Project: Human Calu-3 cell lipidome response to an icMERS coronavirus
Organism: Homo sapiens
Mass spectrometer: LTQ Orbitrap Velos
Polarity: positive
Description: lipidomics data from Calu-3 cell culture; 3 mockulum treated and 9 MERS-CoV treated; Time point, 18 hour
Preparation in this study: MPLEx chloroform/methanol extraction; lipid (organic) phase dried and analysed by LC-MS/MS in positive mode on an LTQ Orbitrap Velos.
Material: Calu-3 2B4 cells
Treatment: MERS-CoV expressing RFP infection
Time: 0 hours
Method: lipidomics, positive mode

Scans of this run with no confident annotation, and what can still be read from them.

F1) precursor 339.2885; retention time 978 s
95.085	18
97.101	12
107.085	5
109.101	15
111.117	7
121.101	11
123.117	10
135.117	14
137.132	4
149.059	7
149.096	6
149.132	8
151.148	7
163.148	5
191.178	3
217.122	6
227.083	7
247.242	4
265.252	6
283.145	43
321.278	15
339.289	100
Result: Ion formula C21H39O3+; adduct and structure open.
Peak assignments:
- m/z 95.085 C7H11+
- m/z 97.101 C7H13+
- m/z 107.085 C8H11+
- m/z 109.101 C8H13+
- m/z 111.117 C8H15+
- m/z 121.101 C9H13+
- m/z 123.117 C9H15+
- m/z 135.117 C10H15+
- m/z 137.132 C10H17+
- m/z 149.096 C10H13O+
- m/z 149.132 C11H17+
- m/z 151.148 C11H19+
- m/z 163.148 C12H19+
- m/z 191.178 C14H23+
- m/z 247.242 C18H31+ (loss of C3H8O3)
- m/z 265.252 C18H33O+ (loss of C3H6O2)
- m/z 321.278 C21H37O2+ (loss of H2O)
- m/z 339.289 precursor

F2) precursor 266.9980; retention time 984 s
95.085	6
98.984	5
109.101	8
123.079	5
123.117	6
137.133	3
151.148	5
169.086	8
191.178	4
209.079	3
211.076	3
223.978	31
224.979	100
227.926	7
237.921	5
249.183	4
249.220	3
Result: No annotation.

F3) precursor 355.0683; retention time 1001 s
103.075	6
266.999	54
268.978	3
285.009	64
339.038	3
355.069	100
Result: Likely siloxane background ion.

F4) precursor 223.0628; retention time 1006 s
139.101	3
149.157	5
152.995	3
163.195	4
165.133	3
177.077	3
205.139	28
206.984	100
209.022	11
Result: Likely siloxane background ion. This scan alone may not settle the call.

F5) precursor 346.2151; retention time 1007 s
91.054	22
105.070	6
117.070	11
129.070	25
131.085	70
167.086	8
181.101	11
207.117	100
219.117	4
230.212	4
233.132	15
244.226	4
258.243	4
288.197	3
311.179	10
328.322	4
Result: Ion formula probably C24H28NO+.
Peak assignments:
- m/z 91.054 C7H7+
- m/z 105.070 C8H9+
- m/z 117.070 C9H9+
- m/z 129.070 C10H9+
- m/z 131.085 C10H11+
- m/z 167.086 C13H11+
- m/z 181.101 C14H13+
- m/z 207.117 C16H15+
- m/z 233.132 C18H17+
- m/z 311.179 C24H23+ (loss of H2O + NH3)

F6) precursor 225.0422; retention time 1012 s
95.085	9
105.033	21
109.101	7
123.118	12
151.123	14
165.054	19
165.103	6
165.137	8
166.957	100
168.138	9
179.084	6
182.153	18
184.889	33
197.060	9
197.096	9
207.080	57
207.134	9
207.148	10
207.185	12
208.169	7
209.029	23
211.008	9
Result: Not annotated.

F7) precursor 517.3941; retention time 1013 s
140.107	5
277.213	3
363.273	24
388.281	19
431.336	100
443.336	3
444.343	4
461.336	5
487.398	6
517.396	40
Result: By mass alone: 140.107 C8H14NO+. Ranked ion formulas (unconfirmed): C26H53N4O6+ 0.28.

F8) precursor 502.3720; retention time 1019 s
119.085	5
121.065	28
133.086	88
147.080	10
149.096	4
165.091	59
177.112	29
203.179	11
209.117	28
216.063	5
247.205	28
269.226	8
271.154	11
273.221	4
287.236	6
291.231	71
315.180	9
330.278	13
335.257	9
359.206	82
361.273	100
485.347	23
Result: Ion formula C27H52NO7+; adduct and structure open.
Peak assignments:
- m/z 119.085 C9H11+
- m/z 121.065 C8H9O+
- m/z 147.080 C10H11O+
- m/z 149.096 C10H13O+
- m/z 165.091 C10H13O2+
- m/z 203.179 C15H23+
- m/z 209.117 C12H17O3+
- m/z 247.205 C17H27O+
- m/z 269.226 C20H29+
- m/z 271.154 C14H23O5+
- m/z 273.221 C19H29O+
- m/z 315.180 C16H27O6+
- m/z 359.206 C18H31O7+
- m/z 485.347 C27H49O7+ (loss of NH3)

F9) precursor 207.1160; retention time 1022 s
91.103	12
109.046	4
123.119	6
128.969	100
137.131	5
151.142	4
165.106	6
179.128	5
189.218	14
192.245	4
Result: Ion formula C16H15+; adduct and structure open. This scan alone may not settle the call. Some main peaks are unassigned, so the spectrum may be mixed.

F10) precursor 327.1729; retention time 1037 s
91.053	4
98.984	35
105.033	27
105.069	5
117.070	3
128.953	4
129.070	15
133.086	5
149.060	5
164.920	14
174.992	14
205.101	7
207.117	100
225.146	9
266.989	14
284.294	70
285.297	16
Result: Ion formula probably C24H23O+.

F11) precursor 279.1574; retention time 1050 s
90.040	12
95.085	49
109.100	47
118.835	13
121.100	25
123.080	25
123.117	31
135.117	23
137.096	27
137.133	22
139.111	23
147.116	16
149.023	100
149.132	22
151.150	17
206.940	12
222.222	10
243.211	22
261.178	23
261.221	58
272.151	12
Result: Ion C16H23O4+, likely [M+H]+ of C16H22O4; structure open. Class: Benzene and substituted derivatives.
Peak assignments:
- m/z 95.085 C7H11+
- m/z 109.100 C8H13+
- m/z 121.100 C9H13+
- m/z 123.080 C8H11O+
- m/z 123.117 C9H15+
- m/z 135.117 C10H15+
- m/z 137.096 C9H13O+
- m/z 137.133 C10H17+
- m/z 139.111 C9H15O+
- m/z 147.116 C11H15+
- m/z 149.023 C8H5O3+
- m/z 149.132 C11H17+
Structure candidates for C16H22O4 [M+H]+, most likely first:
- Dibutyl phthalate, CCCCOC(=O)c1ccccc1C(=O)OCCCC, p=20%
- Diisobutyl phthalate, CC(C)COC(=O)c1ccccc1C(=O)OCC(C)C, p=11%
- MEHP, CCCCC(CC)COC(=O)c1ccccc1C(=O)O, p=6%
- Octyl hydrogen phthalate, CCCCCCCCOC(=O)c1ccccc1C(=O)O, p=4%
- not listed, p=59%

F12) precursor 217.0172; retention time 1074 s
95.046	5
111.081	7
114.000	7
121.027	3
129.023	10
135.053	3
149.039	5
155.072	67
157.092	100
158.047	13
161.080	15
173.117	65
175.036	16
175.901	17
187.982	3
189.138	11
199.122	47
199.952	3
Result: Not annotated.

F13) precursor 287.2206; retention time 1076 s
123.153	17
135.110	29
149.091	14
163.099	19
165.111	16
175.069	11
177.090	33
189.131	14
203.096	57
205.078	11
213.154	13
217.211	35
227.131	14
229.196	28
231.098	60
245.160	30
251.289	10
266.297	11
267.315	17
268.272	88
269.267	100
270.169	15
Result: Ion formula probably C16H31O4+. This scan alone may not settle the call. Some main peaks are unassigned, so the spectrum may be mixed.

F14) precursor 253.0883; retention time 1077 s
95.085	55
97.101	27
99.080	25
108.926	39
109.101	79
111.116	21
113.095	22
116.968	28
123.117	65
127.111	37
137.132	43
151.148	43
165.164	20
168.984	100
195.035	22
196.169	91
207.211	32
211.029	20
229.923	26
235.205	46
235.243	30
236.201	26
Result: By mass alone: 123.117 C9H15+, 111.116 C8H15+, 109.101 C8H13+, 97.101 C7H13+, 95.085 C7H11+.

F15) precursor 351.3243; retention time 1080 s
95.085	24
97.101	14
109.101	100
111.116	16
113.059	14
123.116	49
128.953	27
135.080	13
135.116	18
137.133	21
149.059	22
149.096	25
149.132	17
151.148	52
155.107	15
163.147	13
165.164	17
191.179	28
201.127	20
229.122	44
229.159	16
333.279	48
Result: Ion C23H43O2+, likely [M+H]+ of C23H42O2; structure open.
Peak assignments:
- m/z 95.085 C7H11+
- m/z 97.101 C7H13+
- m/z 109.101 C8H13+
- m/z 111.116 C8H15+
- m/z 113.059 C6H9O2+
- m/z 123.116 C9H15+
- m/z 135.080 C9H11O+
- m/z 135.116 C10H15+
- m/z 137.133 C10H17+
- m/z 149.096 C10H13O+
- m/z 149.132 C11H17+
- m/z 151.148 C11H19+
- m/z 155.107 C9H15O2+
- m/z 165.164 C12H21+
- m/z 191.179 C14H23+

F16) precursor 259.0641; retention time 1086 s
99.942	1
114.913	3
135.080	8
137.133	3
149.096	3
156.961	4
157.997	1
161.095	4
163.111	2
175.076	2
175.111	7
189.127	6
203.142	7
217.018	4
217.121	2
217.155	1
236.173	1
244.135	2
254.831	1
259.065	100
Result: Neutral losses: C3H6 to 217.018. By mass alone: 149.096 C10H13O+, 135.080 C9H11O+.

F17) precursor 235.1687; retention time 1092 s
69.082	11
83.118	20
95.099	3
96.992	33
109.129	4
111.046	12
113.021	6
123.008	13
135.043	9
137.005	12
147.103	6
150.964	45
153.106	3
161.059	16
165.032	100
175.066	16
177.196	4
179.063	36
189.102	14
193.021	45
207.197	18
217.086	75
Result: Ion formula C15H23O2+; adduct and structure open. This scan alone may not settle the call. Some main peaks are unassigned, so the spectrum may be mixed.

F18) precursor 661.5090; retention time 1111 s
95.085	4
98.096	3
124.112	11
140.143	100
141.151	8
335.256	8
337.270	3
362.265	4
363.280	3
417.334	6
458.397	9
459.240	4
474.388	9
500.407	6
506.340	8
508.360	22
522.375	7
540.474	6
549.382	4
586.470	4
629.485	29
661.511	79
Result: Neutral losses: CH4O to 629.485. By mass alone: 140.143 C9H18N+, 124.112 C8H14N+.

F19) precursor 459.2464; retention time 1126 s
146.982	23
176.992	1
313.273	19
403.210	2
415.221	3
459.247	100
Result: Tentatively C=COP(=O)(O)OCC(O)COC(=O)CCCCCCCCCCCCCCC or a related isomer (C21H41O7P, [M+Na]+). Class: Glycerophospholipids.
Peak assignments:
- m/z 146.982 C2H5NaO4P+
- m/z 313.273 C19H37O3+
- m/z 415.221 C19H37NaO6P+ (loss of C2H4O)
- m/z 459.247 precursor
Structure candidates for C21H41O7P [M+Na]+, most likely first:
- C=COP(=O)(O)OCC(O)COC(=O)CCCCCCCCCCCCCCC, p=25%
- CCCCCCCCCCCCCCCC(=O)OCC(O)COP1(=O)OCCO1 (in silico), p=10%
- not listed, p=65%

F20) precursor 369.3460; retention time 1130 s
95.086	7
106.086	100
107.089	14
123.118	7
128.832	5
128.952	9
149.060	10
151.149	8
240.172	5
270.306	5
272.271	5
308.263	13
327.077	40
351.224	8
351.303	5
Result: By mass alone: 106.086 C4H12NO2+, 95.086 C7H11+.

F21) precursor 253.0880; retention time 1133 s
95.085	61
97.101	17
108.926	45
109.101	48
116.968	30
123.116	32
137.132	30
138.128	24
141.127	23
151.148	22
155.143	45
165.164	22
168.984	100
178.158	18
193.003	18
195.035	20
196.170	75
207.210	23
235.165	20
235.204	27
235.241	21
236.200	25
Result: By mass alone: 123.116 C9H15+, 109.101 C8H13+, 97.101 C7H13+, 95.085 C7H11+.

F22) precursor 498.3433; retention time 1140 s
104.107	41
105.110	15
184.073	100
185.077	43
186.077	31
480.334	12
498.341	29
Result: Ion formula probably C24H51NO7P+. What was isolated is the M+2 isotope of that ion.
